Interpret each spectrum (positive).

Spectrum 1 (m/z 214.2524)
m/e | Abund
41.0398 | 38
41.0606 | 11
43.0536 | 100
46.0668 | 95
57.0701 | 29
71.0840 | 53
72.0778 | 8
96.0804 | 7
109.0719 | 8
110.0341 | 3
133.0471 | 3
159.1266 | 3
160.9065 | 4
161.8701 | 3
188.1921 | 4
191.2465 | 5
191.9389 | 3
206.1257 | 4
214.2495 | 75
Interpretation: Not annotated. Eluted at 0.9 min.

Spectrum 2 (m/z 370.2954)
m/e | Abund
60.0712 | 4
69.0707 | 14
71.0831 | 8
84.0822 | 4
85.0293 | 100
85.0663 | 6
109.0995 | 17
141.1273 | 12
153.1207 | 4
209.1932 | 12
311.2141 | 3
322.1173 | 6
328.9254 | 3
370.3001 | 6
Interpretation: The ion is C21H40NO4+. Eluted at 1.0 min.

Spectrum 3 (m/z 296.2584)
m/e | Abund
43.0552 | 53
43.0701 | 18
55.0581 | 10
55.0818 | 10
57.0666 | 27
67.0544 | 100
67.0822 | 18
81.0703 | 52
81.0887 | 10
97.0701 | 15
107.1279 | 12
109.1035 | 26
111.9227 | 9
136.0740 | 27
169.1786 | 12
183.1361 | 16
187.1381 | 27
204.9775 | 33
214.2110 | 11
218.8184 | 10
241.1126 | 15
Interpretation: The ion is C18H34NO2+. Much of the strong signal is not assigned to this ion. Eluted at 1.2 min.

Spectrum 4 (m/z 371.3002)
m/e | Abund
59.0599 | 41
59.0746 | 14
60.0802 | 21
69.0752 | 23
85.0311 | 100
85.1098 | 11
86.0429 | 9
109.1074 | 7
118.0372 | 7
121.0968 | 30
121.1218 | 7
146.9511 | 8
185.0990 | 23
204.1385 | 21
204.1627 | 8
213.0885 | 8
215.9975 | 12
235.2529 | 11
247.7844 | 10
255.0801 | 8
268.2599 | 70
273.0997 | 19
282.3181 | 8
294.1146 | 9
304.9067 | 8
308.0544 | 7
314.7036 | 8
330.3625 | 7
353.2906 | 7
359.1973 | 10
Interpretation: Unassigned. Eluted at 1.0 min.

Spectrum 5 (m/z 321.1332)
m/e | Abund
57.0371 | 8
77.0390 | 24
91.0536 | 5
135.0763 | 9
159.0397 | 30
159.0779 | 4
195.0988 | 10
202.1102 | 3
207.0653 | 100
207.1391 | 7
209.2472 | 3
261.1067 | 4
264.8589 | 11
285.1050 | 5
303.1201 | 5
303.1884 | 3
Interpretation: Ion formula probably C17H21O6+. This ion alone may not settle the call. Eluted at 0.9 min.
Peak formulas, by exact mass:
  77.0390 C6H5+
  91.0536 C7H7+
  207.0653 C11H11O4+
  303.1201 C17H19O5+ (H2O lost)

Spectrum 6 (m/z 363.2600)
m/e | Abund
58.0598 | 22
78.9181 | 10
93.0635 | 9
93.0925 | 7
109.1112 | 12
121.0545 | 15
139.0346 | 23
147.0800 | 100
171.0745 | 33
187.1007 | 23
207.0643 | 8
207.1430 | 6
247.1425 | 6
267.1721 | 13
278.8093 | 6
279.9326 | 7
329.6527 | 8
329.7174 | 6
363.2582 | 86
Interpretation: Ion formula probably C19H36N2NaO3+. This ion alone may not settle the call. Eluted at 0.9 min.

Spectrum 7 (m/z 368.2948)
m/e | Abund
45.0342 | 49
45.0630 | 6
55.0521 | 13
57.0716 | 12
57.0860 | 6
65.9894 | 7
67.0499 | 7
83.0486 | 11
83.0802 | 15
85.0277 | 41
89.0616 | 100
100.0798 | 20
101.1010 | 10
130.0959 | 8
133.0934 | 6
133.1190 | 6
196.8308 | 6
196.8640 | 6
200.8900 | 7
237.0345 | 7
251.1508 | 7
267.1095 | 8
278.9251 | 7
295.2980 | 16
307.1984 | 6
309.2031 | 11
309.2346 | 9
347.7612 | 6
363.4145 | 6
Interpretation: Unassigned. Eluted at 1.0 min.

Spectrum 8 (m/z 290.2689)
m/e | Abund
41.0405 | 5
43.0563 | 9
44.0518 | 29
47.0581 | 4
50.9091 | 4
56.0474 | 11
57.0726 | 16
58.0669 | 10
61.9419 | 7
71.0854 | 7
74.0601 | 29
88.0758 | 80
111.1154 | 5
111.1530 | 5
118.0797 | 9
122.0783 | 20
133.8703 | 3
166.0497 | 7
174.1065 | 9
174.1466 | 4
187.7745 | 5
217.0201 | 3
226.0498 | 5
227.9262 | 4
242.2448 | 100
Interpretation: Ion formula probably C16H36NO3+. This spectrum alone may not be enough to confirm it. Much of the strong signal is not assigned to this ion. Eluted at 0.9 min.

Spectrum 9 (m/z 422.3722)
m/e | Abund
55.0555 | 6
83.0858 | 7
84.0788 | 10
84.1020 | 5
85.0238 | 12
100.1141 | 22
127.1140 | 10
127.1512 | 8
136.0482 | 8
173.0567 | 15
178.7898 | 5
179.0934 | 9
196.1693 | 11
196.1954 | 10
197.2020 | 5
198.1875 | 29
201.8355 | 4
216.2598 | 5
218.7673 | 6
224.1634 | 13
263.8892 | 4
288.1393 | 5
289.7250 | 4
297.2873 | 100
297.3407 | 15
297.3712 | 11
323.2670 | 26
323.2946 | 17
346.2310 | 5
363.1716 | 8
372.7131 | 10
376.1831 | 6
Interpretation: C25H48N3O2+; most likely C25H47N3O2 as [M+H]+. No structure assigned. A better scan would help confirm this. Eluted at 1.2 min.
Peak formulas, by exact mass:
  83.0858 C6H11+
  196.1693 C12H22NO+
  224.1634 C13H22NO2+
  297.2873 C18H37N2O+
  323.2670 C19H35N2O2+ (C6H13N lost)
  323.2946 C21H39O2+ (C4H9N3 lost)
Chance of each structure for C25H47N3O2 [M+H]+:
  O=C(CCCCCCCCCCCNC(=O)NC1CCCCC1)NC1CCCCC1 (in silico) (0.16)
  not listed (0.84)

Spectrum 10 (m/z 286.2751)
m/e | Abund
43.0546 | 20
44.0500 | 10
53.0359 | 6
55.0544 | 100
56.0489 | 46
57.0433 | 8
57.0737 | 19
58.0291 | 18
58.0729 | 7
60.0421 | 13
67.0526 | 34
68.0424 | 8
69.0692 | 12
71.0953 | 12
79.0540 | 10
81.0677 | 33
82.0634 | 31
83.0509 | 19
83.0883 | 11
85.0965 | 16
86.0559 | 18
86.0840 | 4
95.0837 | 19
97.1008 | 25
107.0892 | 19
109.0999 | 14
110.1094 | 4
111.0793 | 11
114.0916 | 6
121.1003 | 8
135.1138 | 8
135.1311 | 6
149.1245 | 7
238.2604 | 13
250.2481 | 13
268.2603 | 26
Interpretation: C17H36NO2+; most likely C17H35NO2 as [M+H]+. No structure assigned. Eluted at 1.2 min.

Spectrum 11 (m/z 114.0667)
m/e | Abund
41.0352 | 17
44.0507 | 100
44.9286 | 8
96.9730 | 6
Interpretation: The ion is C4H8N3O+. Possibly formed in the source. Eluted at 1.0 min.

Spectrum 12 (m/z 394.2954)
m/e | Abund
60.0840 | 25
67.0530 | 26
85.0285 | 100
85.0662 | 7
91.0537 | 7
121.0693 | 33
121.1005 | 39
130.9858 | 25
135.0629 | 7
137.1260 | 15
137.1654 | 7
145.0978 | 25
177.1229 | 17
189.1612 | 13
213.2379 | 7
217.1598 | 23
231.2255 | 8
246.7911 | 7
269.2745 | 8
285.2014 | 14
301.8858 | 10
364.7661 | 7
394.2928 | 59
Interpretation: Ion formula probably C23H40NO4+. Eluted at 1.0 min.

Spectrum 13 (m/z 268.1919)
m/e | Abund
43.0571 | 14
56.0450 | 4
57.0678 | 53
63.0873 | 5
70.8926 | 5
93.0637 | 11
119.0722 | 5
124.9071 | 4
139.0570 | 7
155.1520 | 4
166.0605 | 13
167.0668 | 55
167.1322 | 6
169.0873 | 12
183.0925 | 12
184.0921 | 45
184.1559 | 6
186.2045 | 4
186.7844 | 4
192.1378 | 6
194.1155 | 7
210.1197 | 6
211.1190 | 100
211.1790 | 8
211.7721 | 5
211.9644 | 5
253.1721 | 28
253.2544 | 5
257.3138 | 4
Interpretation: Ion formula probably C15H26NO3+. A better scan would help confirm this. Much of the strong signal is not assigned to this ion. Eluted at 1.2 min.

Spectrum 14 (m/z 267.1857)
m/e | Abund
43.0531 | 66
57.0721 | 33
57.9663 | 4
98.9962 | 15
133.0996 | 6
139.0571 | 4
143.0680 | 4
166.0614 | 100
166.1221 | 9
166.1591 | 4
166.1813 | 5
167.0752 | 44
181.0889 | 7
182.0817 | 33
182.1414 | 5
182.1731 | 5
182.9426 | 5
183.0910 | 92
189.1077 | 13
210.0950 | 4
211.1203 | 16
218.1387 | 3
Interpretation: The ion is C18H23N2+. A better scan would help confirm this. Much of the strong signal is not assigned to this ion. Eluted at 1.1 min.

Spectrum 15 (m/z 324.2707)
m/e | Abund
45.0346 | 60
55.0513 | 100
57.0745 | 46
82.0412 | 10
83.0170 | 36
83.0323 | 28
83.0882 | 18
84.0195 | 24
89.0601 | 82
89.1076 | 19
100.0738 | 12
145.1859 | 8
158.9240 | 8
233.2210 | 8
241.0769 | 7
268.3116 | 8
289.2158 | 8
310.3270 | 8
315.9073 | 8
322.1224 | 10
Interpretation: No confident match or formula. Eluted at 1.0 min.

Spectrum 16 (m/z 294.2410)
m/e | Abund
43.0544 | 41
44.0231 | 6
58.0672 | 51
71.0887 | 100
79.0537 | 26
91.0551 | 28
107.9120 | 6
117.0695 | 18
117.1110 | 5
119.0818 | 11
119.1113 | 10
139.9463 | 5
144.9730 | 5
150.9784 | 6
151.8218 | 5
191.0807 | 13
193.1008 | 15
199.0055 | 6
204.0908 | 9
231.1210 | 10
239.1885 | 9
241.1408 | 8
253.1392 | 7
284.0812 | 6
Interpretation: Ion formula probably C18H32NO2+. A better scan would help confirm this. Much of the strong signal is not assigned to this ion. Eluted at 1.0 min.

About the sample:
Preparation in this study: Urine frozen at -80 C; analysed by Q-TOF LC-MS/MS in positive mode; pooled group samples injected at two volumes.
Run type: pooled QC
Method: Q-TOF LC-MS/MS positive mode
Study: Metabolomics Workbench ST000329 - GNPS - Minimal change disease and focal segmental sclerosis in urine
Tags: Metabolomics Workbench, ST000329, Metabolomics
